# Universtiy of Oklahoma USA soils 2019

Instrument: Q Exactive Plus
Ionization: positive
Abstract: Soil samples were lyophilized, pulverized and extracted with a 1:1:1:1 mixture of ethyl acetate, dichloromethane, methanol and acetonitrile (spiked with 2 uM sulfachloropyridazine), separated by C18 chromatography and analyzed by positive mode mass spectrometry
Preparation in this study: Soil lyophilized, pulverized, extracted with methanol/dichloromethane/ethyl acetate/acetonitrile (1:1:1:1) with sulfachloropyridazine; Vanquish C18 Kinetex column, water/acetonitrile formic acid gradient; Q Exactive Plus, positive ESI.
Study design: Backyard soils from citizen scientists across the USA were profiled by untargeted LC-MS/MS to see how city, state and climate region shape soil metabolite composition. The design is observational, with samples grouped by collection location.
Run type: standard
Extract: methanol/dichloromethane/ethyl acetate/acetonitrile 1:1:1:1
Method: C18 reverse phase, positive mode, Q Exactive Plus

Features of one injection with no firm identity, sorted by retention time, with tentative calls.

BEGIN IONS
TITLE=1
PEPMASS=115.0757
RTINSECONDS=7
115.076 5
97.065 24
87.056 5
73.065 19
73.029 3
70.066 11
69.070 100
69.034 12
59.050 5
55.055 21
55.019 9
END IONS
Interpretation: Mass differences fit H2O to 97.065, C2H2O to 73.065, CH2O2 to 69.070, C2H4O2 to 55.055. By mass alone: 97.065 C6H9O+, 73.065 C4H9O+, 70.066 C4H8N+, 69.070 C5H9+, 69.034 C4H5O+, 55.019 C3H3O+.

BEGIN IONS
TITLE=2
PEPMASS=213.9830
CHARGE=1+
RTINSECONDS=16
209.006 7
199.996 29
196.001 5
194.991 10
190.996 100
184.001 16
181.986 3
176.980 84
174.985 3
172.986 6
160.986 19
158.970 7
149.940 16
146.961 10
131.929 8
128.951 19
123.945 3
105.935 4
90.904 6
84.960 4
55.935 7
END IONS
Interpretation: Likely inorganic or metal-containing ion. (p = 0.65)

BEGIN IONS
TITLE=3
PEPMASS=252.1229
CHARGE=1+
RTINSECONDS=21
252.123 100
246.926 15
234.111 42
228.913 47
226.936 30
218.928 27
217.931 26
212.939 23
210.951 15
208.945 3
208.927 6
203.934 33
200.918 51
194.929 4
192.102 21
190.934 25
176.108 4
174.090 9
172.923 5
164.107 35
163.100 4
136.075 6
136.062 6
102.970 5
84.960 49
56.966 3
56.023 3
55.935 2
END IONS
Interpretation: Tentative composition C13H18NO4+. Some main peaks are unassigned, so the spectrum may be mixed.

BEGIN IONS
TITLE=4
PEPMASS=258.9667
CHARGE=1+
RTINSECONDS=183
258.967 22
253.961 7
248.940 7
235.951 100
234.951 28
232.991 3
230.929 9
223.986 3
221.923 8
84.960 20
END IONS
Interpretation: Likely inorganic or metal-containing ion. (p = 0.80)

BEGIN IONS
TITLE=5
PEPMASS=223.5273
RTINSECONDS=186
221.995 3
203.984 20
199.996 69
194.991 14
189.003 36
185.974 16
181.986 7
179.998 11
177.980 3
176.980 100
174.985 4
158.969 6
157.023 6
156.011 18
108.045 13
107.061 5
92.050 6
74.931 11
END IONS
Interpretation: No confident match or formula.

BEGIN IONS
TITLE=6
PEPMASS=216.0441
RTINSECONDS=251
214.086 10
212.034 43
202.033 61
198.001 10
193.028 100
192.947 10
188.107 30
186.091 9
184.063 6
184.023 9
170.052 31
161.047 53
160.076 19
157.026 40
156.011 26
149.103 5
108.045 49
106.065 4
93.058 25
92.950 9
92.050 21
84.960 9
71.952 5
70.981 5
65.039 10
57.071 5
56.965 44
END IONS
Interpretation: By mass alone: 108.045 C6H6NO+, 92.050 C6H6N+, 65.039 C5H5+.

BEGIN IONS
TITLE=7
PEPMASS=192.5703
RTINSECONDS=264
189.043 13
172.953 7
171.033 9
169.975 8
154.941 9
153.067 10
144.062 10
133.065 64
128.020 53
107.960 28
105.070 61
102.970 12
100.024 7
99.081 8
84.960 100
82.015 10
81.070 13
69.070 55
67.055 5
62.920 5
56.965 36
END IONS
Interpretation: No annotation.

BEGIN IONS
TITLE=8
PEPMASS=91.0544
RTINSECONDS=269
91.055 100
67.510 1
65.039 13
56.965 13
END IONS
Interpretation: Composition C7H7+; not identified further. Possibly formed in the source.

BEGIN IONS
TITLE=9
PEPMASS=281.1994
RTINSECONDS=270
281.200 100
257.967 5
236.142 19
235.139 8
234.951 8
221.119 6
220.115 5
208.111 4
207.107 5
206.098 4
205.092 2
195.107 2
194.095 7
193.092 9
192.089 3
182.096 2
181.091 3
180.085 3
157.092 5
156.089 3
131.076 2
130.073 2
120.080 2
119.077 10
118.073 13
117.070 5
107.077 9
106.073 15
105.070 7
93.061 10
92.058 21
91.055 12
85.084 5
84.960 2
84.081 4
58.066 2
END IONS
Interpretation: Mass differences fit C2H7N to 236.142. By mass alone: 117.070 C9H9+, 105.070 C8H9+, 91.055 C7H7+, 84.081 C5H10N+, 58.066 C3H8N+. Possible markers: 91.055 (benzyl or tropylium), 84.081 (lysine or pipecolate immonium).

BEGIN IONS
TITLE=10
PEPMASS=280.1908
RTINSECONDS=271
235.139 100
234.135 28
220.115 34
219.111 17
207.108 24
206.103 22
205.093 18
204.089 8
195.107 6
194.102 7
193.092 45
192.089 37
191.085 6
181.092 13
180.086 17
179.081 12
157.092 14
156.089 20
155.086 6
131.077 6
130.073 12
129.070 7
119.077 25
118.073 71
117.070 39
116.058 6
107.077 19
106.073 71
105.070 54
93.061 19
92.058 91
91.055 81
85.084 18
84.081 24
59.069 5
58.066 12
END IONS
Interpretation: By mass alone: 117.070 C9H9+, 105.070 C8H9+, 91.055 C7H7+, 84.081 C5H10N+, 58.066 C3H8N+. Possible markers: 91.055 (benzyl or tropylium), 84.081 (lysine or pipecolate immonium).

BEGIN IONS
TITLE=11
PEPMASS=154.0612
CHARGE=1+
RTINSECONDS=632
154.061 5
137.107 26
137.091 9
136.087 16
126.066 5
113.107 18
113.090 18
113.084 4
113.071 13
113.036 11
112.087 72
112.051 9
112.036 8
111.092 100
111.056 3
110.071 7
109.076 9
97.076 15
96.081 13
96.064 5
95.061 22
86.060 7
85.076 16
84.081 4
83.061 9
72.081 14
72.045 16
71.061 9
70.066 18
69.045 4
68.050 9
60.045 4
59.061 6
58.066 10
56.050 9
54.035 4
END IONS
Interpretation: Tentative composition C6H8N3O2+. Some main peaks are unassigned, so the spectrum may be mixed.

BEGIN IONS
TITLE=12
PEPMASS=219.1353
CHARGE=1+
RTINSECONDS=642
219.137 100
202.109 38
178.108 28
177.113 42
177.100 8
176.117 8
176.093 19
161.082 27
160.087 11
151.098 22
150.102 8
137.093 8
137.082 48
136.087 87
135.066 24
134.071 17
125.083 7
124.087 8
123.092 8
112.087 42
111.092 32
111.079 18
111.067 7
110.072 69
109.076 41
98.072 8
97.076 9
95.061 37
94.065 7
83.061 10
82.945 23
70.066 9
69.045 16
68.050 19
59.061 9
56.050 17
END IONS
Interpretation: Possibly a dimer of the ion at 110.072. Mass differences fit NH3 to 202.109. Tentative formulas, best first: C10H15N6+ 0.68. If C10H15N6+: fragment formulas: 202.109 C10H12N5+, 178.108 C8H12N5+, 176.093 C8H10N5+, 161.082 C8H9N4+, 160.087 C9H10N3+, 151.098 C7H11N4+, 150.102 C8H12N3+, 137.082 C6H9N4+, 136.087 C7H10N3+, 135.066 C6H7N4+, 134.071 C7H8N3+, 125.083 C5H9N4+, 124.087 C6H10N3+, 123.092 C7H11N2+, 112.087 C5H10N3+, 111.092 C6H11N2+, 111.067 C4H7N4+, 110.072 C5H8N3+, 109.076 C6H9N2+, 98.072 C4H8N3+, 97.076 C5H9N2+, 95.061 C5H7N2+, 94.065 C6H8N+, 83.061 C4H7N2+, 70.066 C4H8N+, 69.045 C3H5N2+, 68.050 C4H6N+, 59.061 C2H7N2+, 56.050 C3H6N+.

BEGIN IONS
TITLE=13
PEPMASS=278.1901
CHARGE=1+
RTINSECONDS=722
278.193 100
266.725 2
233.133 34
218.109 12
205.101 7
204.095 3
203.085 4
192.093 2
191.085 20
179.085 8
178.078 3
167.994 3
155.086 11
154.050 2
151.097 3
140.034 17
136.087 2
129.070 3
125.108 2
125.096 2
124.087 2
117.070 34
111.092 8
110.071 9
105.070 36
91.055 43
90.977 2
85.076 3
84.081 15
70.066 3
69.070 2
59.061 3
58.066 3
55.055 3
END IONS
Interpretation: Mass differences fit C2H7N to 233.133. Tentative formulas, best first: C20H24N+ 0.94. The first would be C20H23N as [M+H]+. If C20H24N+: assigned ions: 233.133 C18H17+, 205.101 C16H13+, 191.085 C15H11+, 179.085 C14H11+, 155.086 C12H11+, 129.070 C10H9+, 117.070 C9H9+, 105.070 C8H9+, 91.055 C7H7+, 84.081 C5H10N+, 70.066 C4H8N+, 69.070 C5H9+, 58.066 C3H8N+, 55.055 C4H7+.
